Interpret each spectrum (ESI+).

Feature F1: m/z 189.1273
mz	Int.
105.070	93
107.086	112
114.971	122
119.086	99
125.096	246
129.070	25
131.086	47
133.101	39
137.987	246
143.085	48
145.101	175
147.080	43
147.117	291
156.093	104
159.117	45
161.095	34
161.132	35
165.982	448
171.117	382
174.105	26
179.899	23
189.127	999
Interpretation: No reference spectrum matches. No confident formula. Fragments with one fitting formula: 171.117 C13H15+, 161.132 C12H17+, 159.117 C12H15+, 147.117 C11H15+, 145.101 C11H13+, 143.085 C11H11+, 133.101 C10H13+, 131.086 C10H11+, 129.070 C10H9+, 119.086 C9H11+, 107.086 C8H11+, 105.070 C8H9+. Retention time: 1.9 min.

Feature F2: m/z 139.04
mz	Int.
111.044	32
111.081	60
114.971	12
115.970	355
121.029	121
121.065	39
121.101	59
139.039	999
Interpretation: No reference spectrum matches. No confident formula. Fragments with one fitting formula: 111.044 C6H7O2+. Retention time: 2.1 min.

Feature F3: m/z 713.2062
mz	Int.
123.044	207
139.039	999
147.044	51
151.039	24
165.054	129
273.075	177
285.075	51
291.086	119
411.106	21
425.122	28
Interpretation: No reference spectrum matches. No confident formula. Fragments with one fitting formula: 139.039 C7H7O3+, 123.044 C7H7O2+. Retention time: 2.2 min.

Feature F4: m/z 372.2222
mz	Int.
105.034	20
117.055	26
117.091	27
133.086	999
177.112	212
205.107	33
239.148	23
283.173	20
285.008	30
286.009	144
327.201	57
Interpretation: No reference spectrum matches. No confident formula. Fragments with one fitting formula: 133.086 C6H13O3+. Often a marker: 133.086 (polyethylene glycol unit); isomers are possible. Retention time: 2.2 min.

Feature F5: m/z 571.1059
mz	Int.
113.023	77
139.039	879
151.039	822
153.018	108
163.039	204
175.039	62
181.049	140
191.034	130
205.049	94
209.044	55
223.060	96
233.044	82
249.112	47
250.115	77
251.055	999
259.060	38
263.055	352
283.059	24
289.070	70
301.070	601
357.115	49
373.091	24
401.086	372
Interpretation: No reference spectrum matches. No confident formula. Fragments with one fitting formula: 139.039 C7H7O3+, 113.023 C5H5O3+. Retention time: 2.3 min.

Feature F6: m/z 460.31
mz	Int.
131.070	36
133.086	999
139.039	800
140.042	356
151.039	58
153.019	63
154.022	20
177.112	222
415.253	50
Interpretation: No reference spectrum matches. No confident formula. Fragments with one fitting formula: 139.039 C7H7O3+, 133.086 C6H13O3+. Often a marker: 133.086 (polyethylene glycol unit); isomers are possible. Retention time: 2.3 min.

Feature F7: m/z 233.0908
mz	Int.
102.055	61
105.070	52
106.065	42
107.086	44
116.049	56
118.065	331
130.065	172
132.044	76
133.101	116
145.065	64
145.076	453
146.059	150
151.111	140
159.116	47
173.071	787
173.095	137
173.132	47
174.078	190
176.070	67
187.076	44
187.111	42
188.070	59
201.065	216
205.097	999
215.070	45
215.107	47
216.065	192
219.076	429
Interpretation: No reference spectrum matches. No confident formula. Fragments with one fitting formula: 145.076 C9H9N2+, 133.101 C10H13+, 130.065 C9H8N+, 118.065 C8H8N+, 116.049 C8H6N+, 105.070 C8H9+, 102.055 C4H8NO2+. Often a marker: 130.065 (indole methylene); isomers are possible. Retention time: 2.3 min.

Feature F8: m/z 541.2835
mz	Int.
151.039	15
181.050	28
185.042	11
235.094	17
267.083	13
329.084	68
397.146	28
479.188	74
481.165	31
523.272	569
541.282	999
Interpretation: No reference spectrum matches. No confident formula. Retention time: 2.4 min.

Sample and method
Organisms in the study include: Homo sapiens, Felis catus
MS platform: qExactive
Method: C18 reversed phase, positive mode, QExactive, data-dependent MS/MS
Extract: 70% methanol swab extract
Title: Fermentation Festival Samples GNPS
Keywords: Fermentation
Accession: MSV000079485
